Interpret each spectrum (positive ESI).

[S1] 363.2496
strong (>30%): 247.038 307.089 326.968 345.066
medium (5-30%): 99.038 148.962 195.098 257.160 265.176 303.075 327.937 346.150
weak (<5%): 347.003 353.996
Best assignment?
Best ion formula, uncertain: C22H35O4+. A better scan would help confirm this. Much of the strong signal is not assigned to this ion. It comes off at 0.8 min.

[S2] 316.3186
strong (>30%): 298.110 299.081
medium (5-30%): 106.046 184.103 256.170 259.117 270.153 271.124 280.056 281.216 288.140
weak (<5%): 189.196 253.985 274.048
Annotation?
Best ion formula, uncertain: C19H42NO2+. A better scan would help confirm this. Much of the strong signal is not assigned to this ion. It comes off at 1.4 min.

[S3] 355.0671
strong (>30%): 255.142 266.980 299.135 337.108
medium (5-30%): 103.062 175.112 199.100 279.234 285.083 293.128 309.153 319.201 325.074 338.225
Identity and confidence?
Reads as siloxane background ion. A better scan would help confirm this. It comes off at 1.2 min.

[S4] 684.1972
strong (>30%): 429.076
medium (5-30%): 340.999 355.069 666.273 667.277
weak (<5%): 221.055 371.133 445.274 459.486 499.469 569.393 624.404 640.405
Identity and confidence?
Reads as siloxane background ion. A better scan would help confirm this. It comes off at 1.5 min.

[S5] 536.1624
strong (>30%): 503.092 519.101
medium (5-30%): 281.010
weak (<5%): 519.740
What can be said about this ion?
Reads as siloxane background ion. A better scan would help confirm this. It comes off at 0.3 min.

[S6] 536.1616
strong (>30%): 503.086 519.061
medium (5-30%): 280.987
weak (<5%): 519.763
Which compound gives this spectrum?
Reads as siloxane background ion. A better scan would help confirm this. It comes off at 1.3 min.

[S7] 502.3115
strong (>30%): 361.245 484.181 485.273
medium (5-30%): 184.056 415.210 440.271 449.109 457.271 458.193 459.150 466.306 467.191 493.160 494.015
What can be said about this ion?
Best ion formula, uncertain: C29H44NO6+. A better scan would help confirm this. It comes off at 0.4 min.

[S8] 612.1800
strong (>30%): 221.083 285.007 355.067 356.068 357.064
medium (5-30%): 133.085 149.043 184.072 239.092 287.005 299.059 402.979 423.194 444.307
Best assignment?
Low-mass fragments fit 149.043 C5H9O5+, 133.085 C6H13O3+. Possible markers: 133.085 (polyethylene glycol unit). It comes off at 0.5 min.

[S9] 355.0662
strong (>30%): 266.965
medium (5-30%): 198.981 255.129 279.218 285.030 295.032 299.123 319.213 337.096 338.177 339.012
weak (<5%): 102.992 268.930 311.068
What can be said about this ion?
Reads as siloxane background ion. A better scan would help confirm this. It comes off at 0.1 min.

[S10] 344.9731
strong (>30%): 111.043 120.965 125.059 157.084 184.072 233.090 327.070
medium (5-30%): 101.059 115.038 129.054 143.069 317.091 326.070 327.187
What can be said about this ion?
Low-mass fragments fit 143.069 C7H11O3+, 129.054 C6H9O3+, 125.059 C7H9O2+, 115.038 C5H7O3+, 111.043 C6H7O2+, 101.059 C5H9O2+. It comes off at 0.4 min.

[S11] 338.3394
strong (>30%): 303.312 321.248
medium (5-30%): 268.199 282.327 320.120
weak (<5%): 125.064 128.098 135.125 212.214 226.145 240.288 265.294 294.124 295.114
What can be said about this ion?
Composition C22H44NO+; not identified further. A better scan would help confirm this. Much of the strong signal is not assigned to this ion. It comes off at 1.8 min.

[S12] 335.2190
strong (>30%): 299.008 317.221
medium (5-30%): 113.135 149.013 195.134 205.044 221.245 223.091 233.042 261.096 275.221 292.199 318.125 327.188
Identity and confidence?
Best ion formula, uncertain: C20H31O4+. A better scan would help confirm this. Much of the strong signal is not assigned to this ion. It comes off at 2.2 min.

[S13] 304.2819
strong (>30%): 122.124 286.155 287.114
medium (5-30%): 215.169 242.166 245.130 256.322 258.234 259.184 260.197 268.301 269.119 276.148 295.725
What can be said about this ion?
Best ion formula, uncertain: C17H38NO3+. Much of the strong signal is not assigned to this ion. It comes off at 0.7 min.

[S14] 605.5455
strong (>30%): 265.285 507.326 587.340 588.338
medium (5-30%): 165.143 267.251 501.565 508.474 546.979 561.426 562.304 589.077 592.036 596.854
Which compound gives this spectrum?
Composition C39H73O4+; not identified further. A better scan would help confirm this. It comes off at 1.8 min.

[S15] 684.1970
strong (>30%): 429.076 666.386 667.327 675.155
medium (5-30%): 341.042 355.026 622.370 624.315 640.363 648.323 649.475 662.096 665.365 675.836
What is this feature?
Reads as siloxane background ion. A better scan would help confirm this. It comes off at 0.5 min.

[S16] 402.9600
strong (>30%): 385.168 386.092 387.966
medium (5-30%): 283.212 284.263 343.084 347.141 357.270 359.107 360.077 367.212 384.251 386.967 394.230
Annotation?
Reads as inorganic or metal-containing ion. A better scan would help confirm this. It comes off at 1.0 min.

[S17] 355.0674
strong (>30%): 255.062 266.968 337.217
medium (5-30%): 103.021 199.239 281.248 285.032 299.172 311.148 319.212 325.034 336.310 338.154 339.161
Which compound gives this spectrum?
Reads as siloxane background ion. A better scan would help confirm this. It comes off at 2.2 min.

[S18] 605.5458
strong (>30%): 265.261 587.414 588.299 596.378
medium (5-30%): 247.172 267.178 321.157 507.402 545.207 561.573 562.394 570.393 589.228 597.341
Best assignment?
Composition C39H73O4+; not identified further. A better scan would help confirm this. Much of the strong signal is not assigned to this ion. It comes off at 0.9 min.

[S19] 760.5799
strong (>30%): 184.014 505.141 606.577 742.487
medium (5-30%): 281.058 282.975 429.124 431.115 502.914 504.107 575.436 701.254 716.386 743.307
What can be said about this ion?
Best ion formula, uncertain: C42H83NO8P+. It comes off at 0.4 min.

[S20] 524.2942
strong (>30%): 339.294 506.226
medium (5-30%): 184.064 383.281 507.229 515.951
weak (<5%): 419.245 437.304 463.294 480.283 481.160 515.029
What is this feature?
Best ion formula, uncertain: C24H47NO9P+. Much of the strong signal is not assigned to this ion. It comes off at 1.0 min.

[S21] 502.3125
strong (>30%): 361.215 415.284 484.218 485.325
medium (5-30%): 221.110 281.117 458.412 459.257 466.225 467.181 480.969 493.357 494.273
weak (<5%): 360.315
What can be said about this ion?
Best ion formula, uncertain: C29H44NO6+. A better scan would help confirm this. Much of the strong signal is not assigned to this ion. It comes off at 1.4 min.

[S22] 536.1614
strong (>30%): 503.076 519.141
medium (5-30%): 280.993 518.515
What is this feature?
Reads as siloxane background ion. A better scan would help confirm this. It comes off at 2.3 min.

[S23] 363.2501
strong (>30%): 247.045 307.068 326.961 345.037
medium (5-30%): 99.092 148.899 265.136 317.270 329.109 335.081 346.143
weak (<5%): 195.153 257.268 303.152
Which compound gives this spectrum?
Best ion formula, uncertain: C22H35O4+. A better scan would help confirm this. Much of the strong signal is not assigned to this ion. It comes off at 1.8 min.

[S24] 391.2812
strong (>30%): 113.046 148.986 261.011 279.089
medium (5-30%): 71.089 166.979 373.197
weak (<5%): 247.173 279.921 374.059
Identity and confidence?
Best ion formula, uncertain: C24H39O4+. A better scan would help confirm this. Much of the strong signal is not assigned to this ion. It comes off at 2.1 min.

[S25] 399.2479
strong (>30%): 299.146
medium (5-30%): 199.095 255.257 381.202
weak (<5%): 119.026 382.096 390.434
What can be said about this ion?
Composition C18H40O7P+; not identified further. A better scan would help confirm this. Much of the strong signal is not assigned to this ion. It comes off at 1.2 min.

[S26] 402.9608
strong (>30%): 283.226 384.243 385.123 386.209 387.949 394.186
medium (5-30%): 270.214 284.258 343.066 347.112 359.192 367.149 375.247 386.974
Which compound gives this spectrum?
Reads as inorganic or metal-containing ion. A better scan would help confirm this. It comes off at 2.0 min.

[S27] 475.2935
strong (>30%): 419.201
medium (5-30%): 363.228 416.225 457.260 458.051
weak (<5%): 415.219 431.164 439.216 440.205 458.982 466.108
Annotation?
Best ion formula, uncertain: C28H44O4P+. A better scan would help confirm this. Much of the strong signal is not assigned to this ion. It comes off at 1.5 min.

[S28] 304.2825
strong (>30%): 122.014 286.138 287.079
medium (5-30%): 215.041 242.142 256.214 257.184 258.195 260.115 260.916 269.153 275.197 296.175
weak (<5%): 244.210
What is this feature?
Composition C17H38NO3+; not identified further. A better scan would help confirm this. Much of the strong signal is not assigned to this ion. It comes off at 1.8 min.

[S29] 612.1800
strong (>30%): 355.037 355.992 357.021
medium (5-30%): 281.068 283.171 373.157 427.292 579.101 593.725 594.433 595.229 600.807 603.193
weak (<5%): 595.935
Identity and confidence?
Reads as siloxane background ion. A better scan would help confirm this. It comes off at 1.6 min.

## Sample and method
Organism: Homo sapiens
Instrument: LTQ Orbitrap Velos
Preparation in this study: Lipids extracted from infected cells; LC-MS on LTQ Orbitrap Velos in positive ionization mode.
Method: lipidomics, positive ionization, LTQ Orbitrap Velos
Material: cells
Dose: MOI 5
Time: 36 h post-infection
Strain: 2B4
Treatment: icSARS-CoV infection
Title: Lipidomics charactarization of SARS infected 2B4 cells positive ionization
